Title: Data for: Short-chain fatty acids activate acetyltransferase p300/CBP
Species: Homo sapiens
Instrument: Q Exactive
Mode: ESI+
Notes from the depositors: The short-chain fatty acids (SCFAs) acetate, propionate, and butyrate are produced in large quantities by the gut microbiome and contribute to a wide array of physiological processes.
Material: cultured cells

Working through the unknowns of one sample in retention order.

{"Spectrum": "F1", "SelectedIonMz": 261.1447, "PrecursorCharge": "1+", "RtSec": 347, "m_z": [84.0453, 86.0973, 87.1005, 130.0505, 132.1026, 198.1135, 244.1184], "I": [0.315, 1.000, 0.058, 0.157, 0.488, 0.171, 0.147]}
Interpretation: [M+H]+ of C11H20N2O5; a weak lead is 2-[[(4S)-4-amino-4-carboxybutanoyl]amino]hexanoic acid, CCCCC(NC(=O)CCC(N)C(=O)O)C(=O)O or something close to it. Class: Carboxylic acids and derivatives. Estimated probability 0.51.
Ranked candidates for C11H20N2O5 [M+H]+: gamma-Glutamylleucine, CC(C)CC(NC(=O)CCC(N)C(=O)O)C(=O)O (0.30); gamma-Glu-Ile, CCC(C)C(NC(=O)CCC(N)C(=O)O)C(=O)O (0.15); 2-[[(4S)-4-amino-4-carboxybutanoyl]amino]hexanoic acid, CCCCC(NC(=O)CCC(N)C(=O)O)C(=O)O (0.08); something else (0.47)
Fragment ions: 244.1184 C11H18NO5+ loss of NH3; 198.1135 C10H16NO3+ loss of CH5NO2; 132.1026 C6H14NO2+; 130.0505 C5H8NO3+; 86.0973 C5H12N+; 84.0453 C4H6NO+

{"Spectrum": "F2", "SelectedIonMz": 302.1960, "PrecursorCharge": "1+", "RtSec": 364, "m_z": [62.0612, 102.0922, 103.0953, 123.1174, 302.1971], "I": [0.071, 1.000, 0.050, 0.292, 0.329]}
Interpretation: [M+H]+ of C15H27NO5; best candidate, uncertain: CC1(C)CC(OC(=O)CCC(=O)O)CC(C)(C)N1CCO. Estimated probability 0.66.
Ranked candidates for C15H27NO5 [M+H]+: CC1(C)CC(OC(=O)CCC(=O)O)CC(C)(C)N1CCO (0.66); CC1(C)CC(O)CC(C)(C)N1CCOC(=O)CCC(=O)O (0.05); CCON1C(C)(C)CC(OC(=O)CCC(=O)O)CC1(C)C (0.04); CC(O)N1C(C)(C)CC(OC(=O)CCC(=O)O)CC1(C)C (0.03); something else (0.22)
Fragment ions: 302.1971 C15H28NO5+ precursor; 123.1174 C9H15+; 102.0922 C5H12NO+; 62.0612 C2H8NO+

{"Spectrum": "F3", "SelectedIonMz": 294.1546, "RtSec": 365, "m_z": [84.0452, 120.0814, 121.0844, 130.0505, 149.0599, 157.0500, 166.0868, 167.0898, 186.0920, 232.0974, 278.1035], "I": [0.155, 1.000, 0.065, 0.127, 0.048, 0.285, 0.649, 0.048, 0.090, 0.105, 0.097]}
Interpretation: Composition C12H24NO7+; not identified further. A better scan would help confirm this. Estimated probability 0.91.
Fragment ions: 166.0868 C9H12NO2+; 157.0500 C7H9O4+; 149.0599 C9H9O2+

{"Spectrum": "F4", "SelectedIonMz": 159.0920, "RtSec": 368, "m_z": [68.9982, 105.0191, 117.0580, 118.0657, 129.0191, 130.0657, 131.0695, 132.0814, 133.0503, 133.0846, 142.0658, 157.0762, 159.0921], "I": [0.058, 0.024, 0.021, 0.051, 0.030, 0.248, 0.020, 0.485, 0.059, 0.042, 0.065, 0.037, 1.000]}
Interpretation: Likely formula C10H10N2 ([M+H]+, ion C10H11N2+). Estimated probability 0.78.
Ranked candidates for C10H10N2 [M+H]+: 1,2,3,4-tetrahydropyrrolo[2,3-b]indole, c1ccc2c3c([nH]c2c1)NCC3 (0.14); something else (0.86)
Fragment ions: 159.0921 C10H11N2+ precursor; 142.0658 C10H8N+ loss of NH3; 132.0814 C9H10N+ loss of HCN; 130.0657 C9H8N+ loss of CH3N; 118.0657 C8H8N+ loss of C2H3N

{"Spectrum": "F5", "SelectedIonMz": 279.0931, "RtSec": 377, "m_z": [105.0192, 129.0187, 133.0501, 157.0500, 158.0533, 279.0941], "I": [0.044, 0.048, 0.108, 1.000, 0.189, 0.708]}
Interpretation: Tentative composition C18H16OP+. Some main peaks are unassigned, so the spectrum may be mixed.

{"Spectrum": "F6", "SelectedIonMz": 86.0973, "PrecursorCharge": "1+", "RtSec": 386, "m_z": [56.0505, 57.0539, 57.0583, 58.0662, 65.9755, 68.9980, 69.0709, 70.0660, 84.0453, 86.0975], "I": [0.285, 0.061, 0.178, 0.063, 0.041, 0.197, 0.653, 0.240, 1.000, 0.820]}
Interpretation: Neutral losses: NH3 to 69.0709. Low-mass fragments fit 70.0660 C4H8N+, 69.0709 C5H9+, 58.0662 C3H8N+, 56.0505 C3H6N+. Formula: undetermined. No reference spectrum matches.

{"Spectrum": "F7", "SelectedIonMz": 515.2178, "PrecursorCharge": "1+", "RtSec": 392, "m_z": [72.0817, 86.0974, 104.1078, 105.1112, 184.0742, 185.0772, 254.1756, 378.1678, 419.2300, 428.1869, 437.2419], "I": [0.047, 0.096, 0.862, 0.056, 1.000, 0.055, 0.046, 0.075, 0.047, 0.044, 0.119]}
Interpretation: Low-mass fragments fit 104.1078 C5H14NO+, 86.0974 C5H12N+. Formula: undetermined. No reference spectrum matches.

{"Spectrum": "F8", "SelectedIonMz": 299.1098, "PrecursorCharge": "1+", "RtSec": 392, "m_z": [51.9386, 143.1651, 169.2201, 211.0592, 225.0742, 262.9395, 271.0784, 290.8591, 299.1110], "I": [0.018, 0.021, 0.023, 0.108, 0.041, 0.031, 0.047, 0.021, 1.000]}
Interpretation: Composition C12H20NaO7+; not identified further. A better scan would help confirm this.

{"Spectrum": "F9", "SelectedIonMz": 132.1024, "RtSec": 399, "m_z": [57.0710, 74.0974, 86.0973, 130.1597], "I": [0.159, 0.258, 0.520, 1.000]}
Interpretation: Composition C6H14NO2+; not identified further.

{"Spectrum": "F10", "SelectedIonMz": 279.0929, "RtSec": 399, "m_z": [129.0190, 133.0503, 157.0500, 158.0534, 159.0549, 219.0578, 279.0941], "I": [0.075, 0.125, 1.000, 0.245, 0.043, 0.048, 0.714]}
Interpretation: Tentative composition C18H16OP+. Some main peaks are unassigned, so the spectrum may be mixed.

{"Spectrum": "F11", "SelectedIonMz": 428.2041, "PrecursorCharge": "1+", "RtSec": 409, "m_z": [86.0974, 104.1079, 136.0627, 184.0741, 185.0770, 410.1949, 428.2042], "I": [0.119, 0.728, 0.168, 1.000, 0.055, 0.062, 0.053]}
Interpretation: Likely the lipid LPC 9:1;O2 (C17H34NO9P, [M+H]+). Estimated probability 0.77.
Fragment ions: 428.2042 C17H35NO9P+ precursor; 410.1949 C17H33NO8P+ loss of H2O; 184.0741 C5H15NO4P+; 104.1079 C5H14NO+; 86.0974 C5H12N+

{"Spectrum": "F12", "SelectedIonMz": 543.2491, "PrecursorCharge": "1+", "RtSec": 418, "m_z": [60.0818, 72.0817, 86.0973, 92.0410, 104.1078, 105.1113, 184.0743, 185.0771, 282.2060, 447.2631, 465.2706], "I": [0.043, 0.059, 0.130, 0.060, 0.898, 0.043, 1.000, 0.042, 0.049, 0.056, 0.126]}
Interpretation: Low-mass fragments fit 104.1078 C5H14NO+, 86.0973 C5H12N+, 72.0817 C4H10N+. Formula: undetermined. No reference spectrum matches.

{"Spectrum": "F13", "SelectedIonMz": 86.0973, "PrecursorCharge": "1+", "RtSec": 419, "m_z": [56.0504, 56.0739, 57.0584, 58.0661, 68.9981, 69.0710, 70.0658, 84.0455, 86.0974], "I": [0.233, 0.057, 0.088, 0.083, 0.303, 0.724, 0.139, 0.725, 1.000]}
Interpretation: Neutral losses: NH3 to 69.0710, C2H4 to 58.0661. Low-mass fragments fit 70.0658 C4H8N+, 69.0710 C5H9+, 58.0661 C3H8N+, 56.0504 C3H6N+. Formula: undetermined. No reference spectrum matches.

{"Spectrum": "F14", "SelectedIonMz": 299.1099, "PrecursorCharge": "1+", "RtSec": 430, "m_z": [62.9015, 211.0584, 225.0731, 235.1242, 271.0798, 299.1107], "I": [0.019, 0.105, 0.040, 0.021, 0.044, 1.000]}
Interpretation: [M+Na]+ of C12H20O7; best candidate, uncertain: Triethyl citrate, CCOC(=O)CC(O)(CC(=O)OCC)C(=O)OCC. Estimated probability 0.66.
Ranked candidates for C12H20O7 [M+Na]+: Triethyl citrate, CCOC(=O)CC(O)(CC(=O)OCC)C(=O)OCC (0.66); something else (0.34)
Fragment ions: 299.1107 C12H20NaO7+ precursor; 271.0798 C10H16NaO7+ loss of C2H4; 225.0731 C9H14NaO5+ loss of C3H6O2; 211.0584 C8H12NaO5+ loss of C4H8O2

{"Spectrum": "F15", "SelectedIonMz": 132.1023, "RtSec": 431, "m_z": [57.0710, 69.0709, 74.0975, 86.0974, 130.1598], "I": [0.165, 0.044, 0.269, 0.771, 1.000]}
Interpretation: Composition C6H14NO2+; not identified further. Class: Carboxylic acids and derivatives. Estimated probability 1.00.
Fragment ions: 86.0974 C5H12N+ loss of CH2O2; 74.0975 C4H12N+ loss of C2H2O2; 69.0709 C5H9+ loss of CH5NO2; 57.0710 C4H9+ loss of C2H5NO2

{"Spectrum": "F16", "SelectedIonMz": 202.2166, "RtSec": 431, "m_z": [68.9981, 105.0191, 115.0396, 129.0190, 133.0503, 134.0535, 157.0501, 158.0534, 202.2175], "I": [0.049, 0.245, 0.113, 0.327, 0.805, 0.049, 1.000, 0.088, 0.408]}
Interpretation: Tentative composition C12H28NO+. This spectrum alone may not be enough to confirm it. Some main peaks are unassigned, so the spectrum may be mixed.

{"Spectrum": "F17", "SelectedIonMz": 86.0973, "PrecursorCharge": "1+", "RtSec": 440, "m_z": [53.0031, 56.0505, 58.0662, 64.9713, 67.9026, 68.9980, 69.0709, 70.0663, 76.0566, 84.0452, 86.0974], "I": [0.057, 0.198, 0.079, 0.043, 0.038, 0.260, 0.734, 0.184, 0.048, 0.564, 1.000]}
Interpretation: Neutral losses: NH3 to 69.0709, C2H4 to 58.0662. Low-mass fragments fit 70.0663 C4H8N+, 69.0709 C5H9+, 58.0662 C3H8N+, 56.0505 C3H6N+. Formula: undetermined. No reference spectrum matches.

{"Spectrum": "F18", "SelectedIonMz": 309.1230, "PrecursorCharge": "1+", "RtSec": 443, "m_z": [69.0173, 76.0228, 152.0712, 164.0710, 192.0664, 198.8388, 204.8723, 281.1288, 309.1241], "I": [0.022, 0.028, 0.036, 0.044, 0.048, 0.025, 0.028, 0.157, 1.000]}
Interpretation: Tentative composition C18H17N2O3+. Estimated probability 0.59.
Ranked candidates for C18H16N2O3 [M+H]+: COc1cc2c(cc1OC)-c1[nH]c3ccccc3c1CC(=O)N2 (0.04); COc1cc2c(cc1OC)C(=O)N1c3ccccc3CC1C=N2 (0.03); COc1cc2c(cc1OC)C(c1c[nH]c3ccccc13)C(=O)N2 (in silico) (0.03); something else (0.90)
Fragment ions: 309.1241 C18H17N2O3+ precursor; 281.1288 C17H17N2O2+ loss of CO; 192.0664 C10H10NO3+; 164.0710 C9H10NO2+; 152.0712 C8H10NO2+

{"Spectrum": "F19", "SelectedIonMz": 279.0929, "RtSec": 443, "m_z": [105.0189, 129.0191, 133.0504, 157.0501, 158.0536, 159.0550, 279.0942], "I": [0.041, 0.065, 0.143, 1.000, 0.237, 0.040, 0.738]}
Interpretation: Tentative composition C18H16OP+. Some main peaks are unassigned, so the spectrum may be mixed.

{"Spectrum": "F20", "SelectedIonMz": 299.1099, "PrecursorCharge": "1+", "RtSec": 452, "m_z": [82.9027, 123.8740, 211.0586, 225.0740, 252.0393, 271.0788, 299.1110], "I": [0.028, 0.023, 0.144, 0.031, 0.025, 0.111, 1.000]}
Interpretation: Likely Triethyl citrate, CCOC(=O)CC(O)(CC(=O)OCC)C(=O)OCC (C12H20O7, [M+Na]+). Estimated probability 0.72.
Ranked candidates for C12H20O7 [M+Na]+: Triethyl citrate, CCOC(=O)CC(O)(CC(=O)OCC)C(=O)OCC (0.72); something else (0.28)
Fragment ions: 299.1110 C12H20NaO7+ precursor; 271.0788 C10H16NaO7+ loss of C2H4; 225.0740 C9H14NaO5+ loss of C3H6O2; 211.0586 C8H12NaO5+ loss of C4H8O2

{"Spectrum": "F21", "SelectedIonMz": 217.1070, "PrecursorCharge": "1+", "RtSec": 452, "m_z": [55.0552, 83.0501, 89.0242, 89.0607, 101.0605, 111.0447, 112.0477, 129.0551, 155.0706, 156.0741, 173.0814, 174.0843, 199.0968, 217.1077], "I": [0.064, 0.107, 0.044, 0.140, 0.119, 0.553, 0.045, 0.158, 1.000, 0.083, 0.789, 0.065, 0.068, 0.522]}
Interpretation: [M+H]+ of C10H16O5; best candidate, uncertain: Lactone G (AA-DEG), O=C1CCCCC(=O)OCCOCCO1. Estimated probability 0.63.
Ranked candidates for C10H16O5 [M+H]+: Lactone G (AA-DEG), O=C1CCCCC(=O)OCCOCCO1 (0.63); something else (0.37)
Fragment ions: 217.1077 C10H17O5+ precursor; 199.0968 C10H15O4+ loss of H2O; 173.0814 C8H13O4+ loss of C2H4O; 155.0706 C8H11O3+ loss of C2H6O2; 129.0551 C6H9O3+ loss of C4H8O2; 111.0447 C6H7O2+; 101.0605 C5H9O2+; 89.0607 C4H9O2+; 89.0242 C3H5O3+; 83.0501 C5H7O+; 55.0552 C4H7+

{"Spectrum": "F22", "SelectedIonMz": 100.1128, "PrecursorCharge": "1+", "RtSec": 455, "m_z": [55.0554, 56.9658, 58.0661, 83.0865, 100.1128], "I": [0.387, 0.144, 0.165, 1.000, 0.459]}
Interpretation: Likely formula C6H13N ([M+H]+, ion C6H14N+). Estimated probability 0.87.
Ranked candidates for C6H13N [M+H]+: Cyclohexylamine, NC1CCCCC1 (0.20); CC1CCCCN1 (0.05); something else (0.75)
Fragment ions: 100.1128 C6H14N+ precursor; 83.0865 C6H11+ loss of NH3; 58.0661 C3H8N+ loss of C3H6; 55.0554 C4H7+ loss of C2H7N

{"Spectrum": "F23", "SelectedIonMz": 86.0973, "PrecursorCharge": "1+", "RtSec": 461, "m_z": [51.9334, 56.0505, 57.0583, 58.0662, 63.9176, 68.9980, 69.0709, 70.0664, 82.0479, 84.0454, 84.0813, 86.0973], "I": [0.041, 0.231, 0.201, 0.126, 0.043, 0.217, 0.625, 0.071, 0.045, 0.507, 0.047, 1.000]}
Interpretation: Neutral losses: NH3 to 69.0709, C2H4 to 58.0662. Low-mass fragments fit 84.0813 C5H10N+, 70.0664 C4H8N+, 69.0709 C5H9+, 58.0662 C3H8N+, 56.0505 C3H6N+. Formula: undetermined. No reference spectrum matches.

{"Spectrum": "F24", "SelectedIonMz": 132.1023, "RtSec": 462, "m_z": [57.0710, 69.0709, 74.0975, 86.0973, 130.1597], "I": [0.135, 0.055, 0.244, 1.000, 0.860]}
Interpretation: [M+H]+ of C6H13NO2; a weak lead is Leucine, CC(C)CC(N)C(=O)O or something close to it. Estimated probability 0.52.
Ranked candidates for C6H13NO2 [M+H]+: Leucine, CC(C)CC(N)C(=O)O (0.52); Isoleucine, CCC(C)C(N)C(=O)O (0.11); Norleucine, CCCCC(N)C(=O)O (0.03); something else (0.34)
Fragment ions: 86.0973 C5H12N+ loss of CH2O2; 74.0975 C4H12N+ loss of C2H2O2; 69.0709 C5H9+ loss of CH5NO2; 57.0710 C4H9+ loss of C2H5NO2

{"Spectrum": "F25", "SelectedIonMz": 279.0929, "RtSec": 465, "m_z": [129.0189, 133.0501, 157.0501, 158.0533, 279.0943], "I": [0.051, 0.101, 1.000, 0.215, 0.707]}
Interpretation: Tentative composition C18H16OP+. Some main peaks are unassigned, so the spectrum may be mixed.
